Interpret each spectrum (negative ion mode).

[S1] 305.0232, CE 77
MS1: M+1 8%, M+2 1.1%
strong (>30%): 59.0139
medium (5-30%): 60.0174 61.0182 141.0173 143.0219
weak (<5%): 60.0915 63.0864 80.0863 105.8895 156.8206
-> Likely salt cluster ion: C8H12O8Na3-. Confidence 0.96. Eluted at 8.9 min.

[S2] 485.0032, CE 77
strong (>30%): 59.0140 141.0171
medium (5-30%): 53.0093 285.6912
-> Likely salt cluster ion: C12H18O12Na4K-. Confidence 0.64. Eluted at 8.9 min.

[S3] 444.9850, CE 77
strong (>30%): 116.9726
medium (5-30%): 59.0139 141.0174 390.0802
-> Reads as inorganic or metal-containing ion. This scan alone may not settle the call. Confidence 0.78. Eluted at 9.0 min.

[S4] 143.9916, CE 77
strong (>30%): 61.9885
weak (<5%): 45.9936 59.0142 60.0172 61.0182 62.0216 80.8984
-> Likely salt cluster ion: C2H3NO5Na-. Confidence 0.97. Eluted at 9.0 min.

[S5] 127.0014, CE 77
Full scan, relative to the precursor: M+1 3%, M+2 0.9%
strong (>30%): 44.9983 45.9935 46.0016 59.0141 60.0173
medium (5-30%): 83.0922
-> Likely salt cluster ion: C3H4O4Na-. Confidence 0.96. Eluted at 9.0 min.

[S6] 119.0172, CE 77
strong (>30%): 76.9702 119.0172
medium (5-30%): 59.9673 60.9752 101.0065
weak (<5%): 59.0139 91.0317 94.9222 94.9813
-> Best ion formula, uncertain: C4H7O2S-. Class: Sulfonyls. Confidence 0.51. The spectrum may be mixed. Eluted at 9.0 min.
Peaks: 59.0139 C2H3O2- (C2H4S lost); 60.9752 CHOS- (C3H6O lost); 76.9702 CHO2S- (C3H6 lost); 101.0065 C4H5OS- (H2O lost); 119.0172 C4H7O2S- (precursor)

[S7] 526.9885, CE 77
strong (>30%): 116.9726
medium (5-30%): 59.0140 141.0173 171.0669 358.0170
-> Reads as inorganic or metal-containing ion. Confidence 0.80. Eluted at 9.0 min.

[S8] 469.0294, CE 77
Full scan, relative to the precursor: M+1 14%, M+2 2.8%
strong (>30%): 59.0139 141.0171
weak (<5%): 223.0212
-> Likely salt cluster ion: C12H18O12Na5-. Confidence 0.92. Eluted at 9.0 min.

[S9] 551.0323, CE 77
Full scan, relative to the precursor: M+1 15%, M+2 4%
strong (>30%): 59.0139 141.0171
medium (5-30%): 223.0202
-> Likely salt cluster ion: C14H21O14Na6-. Confidence 0.94. Eluted at 9.0 min.

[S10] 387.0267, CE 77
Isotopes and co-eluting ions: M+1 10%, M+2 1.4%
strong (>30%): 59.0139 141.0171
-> Likely salt cluster ion: C10H15O10Na4-. Confidence 0.95. Eluted at 9.0 min.

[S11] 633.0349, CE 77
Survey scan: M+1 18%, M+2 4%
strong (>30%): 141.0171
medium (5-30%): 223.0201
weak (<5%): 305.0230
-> Likely salt cluster ion: C16H24O16Na7-. Confidence 0.73. Eluted at 9.0 min.

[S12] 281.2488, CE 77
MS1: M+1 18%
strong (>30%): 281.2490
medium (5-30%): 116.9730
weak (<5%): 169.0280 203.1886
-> The ion is C18H33O2-. Eluted at 9.0 min.

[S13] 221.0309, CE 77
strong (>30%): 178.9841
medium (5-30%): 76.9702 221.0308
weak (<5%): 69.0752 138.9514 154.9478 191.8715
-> Reads as inorganic or metal-containing ion. Confidence 0.80. Eluted at 9.0 min.

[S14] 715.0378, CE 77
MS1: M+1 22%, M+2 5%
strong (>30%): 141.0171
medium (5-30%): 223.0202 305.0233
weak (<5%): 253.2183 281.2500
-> Likely salt cluster ion: C18H27O18Na8-. Confidence 0.65. Eluted at 9.0 min.

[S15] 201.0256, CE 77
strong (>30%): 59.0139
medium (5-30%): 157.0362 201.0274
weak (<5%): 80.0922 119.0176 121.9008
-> Tentative formulas, best first: C5H13O4S2- 0.16. Eluted at 9.0 min.

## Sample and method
Sample origin: Escherichia coli
Acquired on: Thermo Orbitrap Exploris 240
Sample: material: bacterial cell pellet; strain: clinical isolate; dose: 4x MIC; time: 2 h
Study: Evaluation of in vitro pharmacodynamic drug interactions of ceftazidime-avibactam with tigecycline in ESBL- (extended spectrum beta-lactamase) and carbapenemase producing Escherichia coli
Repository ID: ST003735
